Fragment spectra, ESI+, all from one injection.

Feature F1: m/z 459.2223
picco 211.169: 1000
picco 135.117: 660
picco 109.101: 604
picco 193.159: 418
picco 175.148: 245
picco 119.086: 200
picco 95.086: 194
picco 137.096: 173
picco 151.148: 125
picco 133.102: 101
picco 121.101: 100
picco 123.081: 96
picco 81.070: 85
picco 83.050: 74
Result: Tentatively CC1=CC(=O)CC(C)(C)C1CCC(C)OC1OC(COC(=O)CC(=O)O)C(O)C(O)C1O or a related isomer (C22H34O10, [M+H]+). Class: Fatty Acyls. Confidence 0.69. tR 121 s.
Peak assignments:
- 211.169: C13H23O2+
- 193.159: C13H21O+
- 175.148: C13H19+
- 151.148: C11H19+
- 137.096: C9H13O+
- 135.117: C10H15+
- 133.102: C10H13+
- 123.081: C8H11O+
- 121.101: C9H13+
- 119.086: C9H11+
- 109.101: C8H13+
- 95.086: C7H11+
- 83.050: C5H7O+
- 81.070: C6H9+
Structure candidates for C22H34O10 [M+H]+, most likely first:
- CC1=CC(=O)CC(C)(C)C1CCC(C)OC1OC(COC(=O)CC(=O)O)C(O)C(O)C1O (0.69)
- not listed (0.31)

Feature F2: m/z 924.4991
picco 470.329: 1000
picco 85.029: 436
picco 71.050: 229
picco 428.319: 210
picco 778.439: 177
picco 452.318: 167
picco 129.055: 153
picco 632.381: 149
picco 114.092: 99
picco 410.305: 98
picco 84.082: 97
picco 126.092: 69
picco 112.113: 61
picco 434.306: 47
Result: Tentative composition C47H74NO17+. Confidence 0.60. tR 123 s.
Peak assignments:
- 778.439: C41H64NO13+
- 632.381: C35H54NO9+
- 470.329: C29H44NO4+
- 452.318: C29H42NO3+
- 434.306: C29H40NO2+
- 428.319: C27H42NO3+
- 410.305: C27H40NO2+
- 129.055: C6H9O3+
- 126.092: C7H12NO+
- 114.092: C6H12NO+
- 112.113: C7H14N+
- 85.029: C4H5O2+
- 84.082: C5H10N+
- 71.050: C4H7O+

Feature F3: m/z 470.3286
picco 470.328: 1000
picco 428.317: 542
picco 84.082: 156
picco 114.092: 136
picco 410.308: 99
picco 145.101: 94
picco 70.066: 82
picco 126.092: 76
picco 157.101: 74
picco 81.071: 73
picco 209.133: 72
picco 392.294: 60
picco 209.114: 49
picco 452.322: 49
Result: Likely formula C29H43NO4 ([M+H]+, ion C29H44NO4+). Class: Steroids and steroid derivatives. Confidence 0.76. tR 124 s.
Peak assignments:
- 470.328: precursor
- 428.317: C27H42NO3+ loss of C2H2O
- 410.308: C27H40NO2+ loss of C2H4O2
- 392.294: C27H38NO+ loss of C2H6O3
- 209.133: C16H17+
- 157.101: C12H13+
- 145.101: C11H13+
- 126.092: C7H12NO+
- 114.092: C6H12NO+
- 84.082: C5H10N+
- 81.071: C6H9+
- 70.066: C4H8N+
Structure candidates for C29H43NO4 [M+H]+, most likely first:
- CC(=O)N1CC(C)CC2OC3(CCC4C5CCC6CC(=O)CCC6(C)C5C(=O)C4C3C)C(C)C21 (0.15)
- CC(=O)N1CC(C)CCC12OC1CC3C4CCC5CC(=O)C6OC6C5(C)C4CCC3(C)C1C2C (0.06)
- CC(=O)N1CC(C)CCC12OC1CC3C4CCC56OC5C(=O)CCC6(C)C4CCC3(C)C1C2C (0.06)
- not listed (0.73)

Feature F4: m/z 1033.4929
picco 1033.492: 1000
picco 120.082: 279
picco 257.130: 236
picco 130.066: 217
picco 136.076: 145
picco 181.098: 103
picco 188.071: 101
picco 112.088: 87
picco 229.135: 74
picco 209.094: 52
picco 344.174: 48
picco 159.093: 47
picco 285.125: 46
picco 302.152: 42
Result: Likely formula C52H64N12O11 ([M+H]+, ion C52H65N12O11+). Confidence 0.86. tR 124 s.
Peak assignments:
- 1033.492: precursor
- 344.174: C17H22N5O3+
- 285.125: C16H17N2O3+
- 257.130: C15H17N2O2+
- 229.135: C14H17N2O+
- 188.071: C11H10NO2+
- 181.098: C9H13N2O2+
- 159.093: C10H11N2+
- 136.076: C8H10NO+
- 130.066: C9H8N+
- 120.082: C8H10N+
- 112.088: C5H10N3+

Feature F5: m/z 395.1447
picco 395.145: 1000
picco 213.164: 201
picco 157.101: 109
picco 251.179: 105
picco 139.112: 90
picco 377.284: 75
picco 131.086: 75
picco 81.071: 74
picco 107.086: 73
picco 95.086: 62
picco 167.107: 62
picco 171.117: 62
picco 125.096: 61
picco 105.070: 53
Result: Small ions: 171.117 C13H15+, 157.101 C12H13+, 131.086 C10H11+, 107.086 C8H11+, 105.070 C8H9+, 95.086 C7H11+, 81.071 C6H9+. No formula scored well. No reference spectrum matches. tR 127 s.

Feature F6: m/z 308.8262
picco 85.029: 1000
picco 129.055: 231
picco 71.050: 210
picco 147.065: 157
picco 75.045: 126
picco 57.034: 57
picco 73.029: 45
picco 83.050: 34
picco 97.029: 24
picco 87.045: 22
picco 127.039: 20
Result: Small ions: 85.029 C4H5O2+, 75.045 C3H7O2+, 71.050 C4H7O+, 57.034 C3H5O+. No formula scored well. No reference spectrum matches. tR 129 s.

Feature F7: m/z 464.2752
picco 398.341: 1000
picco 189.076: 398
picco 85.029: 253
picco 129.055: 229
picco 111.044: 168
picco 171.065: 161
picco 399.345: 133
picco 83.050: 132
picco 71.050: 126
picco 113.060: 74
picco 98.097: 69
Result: Small ions: 113.060 C6H9O2+, 111.044 C6H7O2+, 98.097 C6H12N+, 85.029 C4H5O2+, 83.050 C5H7O+, 71.050 C4H7O+. No formula scored well. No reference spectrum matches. tR 138 s.

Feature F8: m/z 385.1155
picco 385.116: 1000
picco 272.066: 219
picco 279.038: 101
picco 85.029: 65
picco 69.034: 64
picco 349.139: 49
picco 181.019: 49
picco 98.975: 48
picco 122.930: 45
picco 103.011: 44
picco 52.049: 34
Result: Precursor loses HCl to 349.139. Small ions: 85.029 C4H5O2+, 69.034 C4H5O+. No formula scored well. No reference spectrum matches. tR 145 s.

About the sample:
Species: Solanum tuberosum
Instrument: Orbitrap
This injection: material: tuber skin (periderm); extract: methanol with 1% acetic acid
